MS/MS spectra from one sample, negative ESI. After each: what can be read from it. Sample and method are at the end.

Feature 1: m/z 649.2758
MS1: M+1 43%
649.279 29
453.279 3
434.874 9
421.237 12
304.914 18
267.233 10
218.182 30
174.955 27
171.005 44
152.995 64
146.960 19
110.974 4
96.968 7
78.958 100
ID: Best ion formula, uncertain: C26H51O14P2-. Observed at 717 s. Collision energy 40.
Peaks: m/z 649.279 C26H51O14P2- precursor; m/z 421.237 C20H38O7P-; m/z 267.233 C17H31O2-; m/z 174.955 CH5O6P2-; m/z 171.005 C3H8O6P-; m/z 152.995 C3H6O5P-; m/z 96.968 H2O4P-; m/z 78.958 O3P-

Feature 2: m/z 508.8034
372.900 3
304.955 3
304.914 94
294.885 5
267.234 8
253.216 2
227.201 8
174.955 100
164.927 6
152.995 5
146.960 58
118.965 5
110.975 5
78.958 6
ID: Likely inorganic or metal-containing ion. The spectrum may be mixed. Observed at 717 s. Collision energy 40.

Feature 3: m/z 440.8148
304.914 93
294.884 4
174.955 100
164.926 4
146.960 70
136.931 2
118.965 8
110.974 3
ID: Likely inorganic or metal-containing ion. The spectrum may be mixed. Observed at 717 s. Collision energy 40.

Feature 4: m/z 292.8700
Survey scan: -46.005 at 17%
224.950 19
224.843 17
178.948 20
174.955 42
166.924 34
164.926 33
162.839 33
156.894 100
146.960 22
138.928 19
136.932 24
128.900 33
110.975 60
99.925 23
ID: Likely inorganic or metal-containing ion. Observed at 717 s. Collision energy 40.

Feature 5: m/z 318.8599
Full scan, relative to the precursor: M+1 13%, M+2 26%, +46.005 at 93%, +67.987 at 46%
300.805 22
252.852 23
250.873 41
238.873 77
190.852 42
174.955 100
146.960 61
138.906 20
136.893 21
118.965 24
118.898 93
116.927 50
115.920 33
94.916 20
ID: Likely inorganic or metal-containing ion. Observed at 718 s. Collision energy 40.

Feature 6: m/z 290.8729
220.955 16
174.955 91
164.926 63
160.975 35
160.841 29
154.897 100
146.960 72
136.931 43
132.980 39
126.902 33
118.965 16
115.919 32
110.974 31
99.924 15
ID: Likely inorganic or metal-containing ion. The spectrum may be mixed. Observed at 718 s. Collision energy 40.

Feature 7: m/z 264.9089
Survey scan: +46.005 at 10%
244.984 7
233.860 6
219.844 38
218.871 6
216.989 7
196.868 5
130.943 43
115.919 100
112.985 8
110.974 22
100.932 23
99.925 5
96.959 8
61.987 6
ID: Likely inorganic or metal-containing ion. Observed at 718 s. Collision energy 40.

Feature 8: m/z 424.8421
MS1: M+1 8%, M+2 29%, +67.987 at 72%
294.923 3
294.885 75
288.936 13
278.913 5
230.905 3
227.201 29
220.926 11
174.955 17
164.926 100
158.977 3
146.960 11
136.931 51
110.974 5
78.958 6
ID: Likely inorganic or metal-containing ion. Observed at 718 s. Collision energy 40.

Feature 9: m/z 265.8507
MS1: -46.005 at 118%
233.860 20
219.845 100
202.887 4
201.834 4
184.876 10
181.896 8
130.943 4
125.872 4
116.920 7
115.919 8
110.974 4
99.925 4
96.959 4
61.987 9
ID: Likely inorganic or metal-containing ion. Observed at 718 s. Collision energy 40.

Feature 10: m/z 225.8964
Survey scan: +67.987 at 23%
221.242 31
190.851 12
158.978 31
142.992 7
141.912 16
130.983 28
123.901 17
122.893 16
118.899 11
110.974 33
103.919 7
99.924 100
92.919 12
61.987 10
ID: Likely inorganic or metal-containing ion. Observed at 718 s. Collision energy 40.

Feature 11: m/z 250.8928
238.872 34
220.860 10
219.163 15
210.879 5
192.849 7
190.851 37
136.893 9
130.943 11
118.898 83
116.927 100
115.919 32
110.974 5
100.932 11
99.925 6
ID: Likely inorganic or metal-containing ion. The spectrum may be mixed. Observed at 718 s. Collision energy 40.

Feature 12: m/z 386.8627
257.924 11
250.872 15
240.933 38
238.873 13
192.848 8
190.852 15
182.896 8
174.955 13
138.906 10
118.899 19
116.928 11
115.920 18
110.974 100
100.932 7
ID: Likely inorganic or metal-containing ion. The spectrum may be mixed. Observed at 718 s. Collision energy 40.

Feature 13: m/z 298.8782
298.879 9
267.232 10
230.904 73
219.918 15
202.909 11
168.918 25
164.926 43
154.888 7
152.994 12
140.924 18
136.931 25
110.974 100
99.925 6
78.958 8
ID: Likely inorganic or metal-containing ion. The spectrum may be mixed. Observed at 719 s. Collision energy 40.

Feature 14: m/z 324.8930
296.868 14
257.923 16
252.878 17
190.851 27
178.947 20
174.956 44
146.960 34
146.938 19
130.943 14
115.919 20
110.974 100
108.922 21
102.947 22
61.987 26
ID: Likely inorganic or metal-containing ion. The spectrum may be mixed. Observed at 719 s. Collision energy 40.

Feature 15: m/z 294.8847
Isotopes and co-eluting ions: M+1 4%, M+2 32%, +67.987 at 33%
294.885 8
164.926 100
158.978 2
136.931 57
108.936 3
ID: Likely inorganic or metal-containing ion. Observed at 719 s. Collision energy 40.

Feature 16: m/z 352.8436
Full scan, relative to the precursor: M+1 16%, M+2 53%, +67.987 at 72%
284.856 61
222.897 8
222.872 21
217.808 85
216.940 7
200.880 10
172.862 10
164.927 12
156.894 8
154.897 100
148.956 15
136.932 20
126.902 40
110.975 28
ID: Likely inorganic or metal-containing ion. Observed at 719 s. Collision energy 40.

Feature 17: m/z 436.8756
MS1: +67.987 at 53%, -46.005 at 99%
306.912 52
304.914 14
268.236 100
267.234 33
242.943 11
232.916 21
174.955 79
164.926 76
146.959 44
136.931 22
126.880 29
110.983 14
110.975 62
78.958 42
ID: Likely inorganic or metal-containing ion. Observed at 719 s. Collision energy 40.

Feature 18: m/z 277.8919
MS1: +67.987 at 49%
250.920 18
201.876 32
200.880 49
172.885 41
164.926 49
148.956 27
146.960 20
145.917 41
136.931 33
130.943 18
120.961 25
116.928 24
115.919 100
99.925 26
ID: Likely inorganic or metal-containing ion. Observed at 719 s. Collision energy 40.

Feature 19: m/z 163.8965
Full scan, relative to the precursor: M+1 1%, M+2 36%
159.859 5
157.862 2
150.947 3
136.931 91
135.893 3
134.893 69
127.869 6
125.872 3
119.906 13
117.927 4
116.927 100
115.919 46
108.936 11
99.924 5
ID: Likely inorganic or metal-containing ion. Observed at 719 s. Collision energy 40.

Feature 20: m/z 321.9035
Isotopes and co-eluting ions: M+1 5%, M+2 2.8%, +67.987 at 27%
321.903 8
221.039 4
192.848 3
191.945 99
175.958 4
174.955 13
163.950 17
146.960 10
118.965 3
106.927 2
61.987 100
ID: Likely inorganic or metal-containing ion. Observed at 719 s. Collision energy 40.

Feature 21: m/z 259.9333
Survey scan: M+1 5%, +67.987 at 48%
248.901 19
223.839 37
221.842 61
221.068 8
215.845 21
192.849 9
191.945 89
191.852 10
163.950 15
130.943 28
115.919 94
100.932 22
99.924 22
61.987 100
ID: Likely inorganic or metal-containing ion. Observed at 719 s. Collision energy 40.

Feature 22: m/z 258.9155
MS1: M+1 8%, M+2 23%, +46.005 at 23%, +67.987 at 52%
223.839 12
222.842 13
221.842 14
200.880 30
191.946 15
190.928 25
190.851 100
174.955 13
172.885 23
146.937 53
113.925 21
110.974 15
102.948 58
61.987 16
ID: Likely inorganic or metal-containing ion. Observed at 720 s. Collision energy 40.

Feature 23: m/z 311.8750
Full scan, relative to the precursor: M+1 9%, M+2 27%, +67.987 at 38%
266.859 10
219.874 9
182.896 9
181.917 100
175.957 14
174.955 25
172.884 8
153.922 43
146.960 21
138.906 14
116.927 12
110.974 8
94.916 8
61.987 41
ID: Likely inorganic or metal-containing ion. Observed at 720 s. Collision energy 40.

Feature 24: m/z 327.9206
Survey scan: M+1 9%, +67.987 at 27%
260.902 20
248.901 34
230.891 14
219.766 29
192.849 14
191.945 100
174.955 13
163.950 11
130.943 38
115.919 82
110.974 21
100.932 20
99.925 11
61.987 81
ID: Likely inorganic or metal-containing ion. Observed at 720 s. Collision energy 40.

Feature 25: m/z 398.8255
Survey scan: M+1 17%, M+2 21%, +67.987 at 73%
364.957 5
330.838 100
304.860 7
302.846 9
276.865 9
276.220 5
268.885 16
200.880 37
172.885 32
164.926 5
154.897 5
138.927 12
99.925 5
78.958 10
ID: Likely inorganic or metal-containing ion. Observed at 720 s. Collision energy 40.

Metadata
Organism or sample type: Edwardsiella tarda
Acquired on: Agilent 6470A
Time: 5 h
Strain: ATCC 15947
Material: Bacterial cells
Treatment: exogenous L-arginine
Medium: M9 minimal medium
This injection: sample source: Wild-type
Title: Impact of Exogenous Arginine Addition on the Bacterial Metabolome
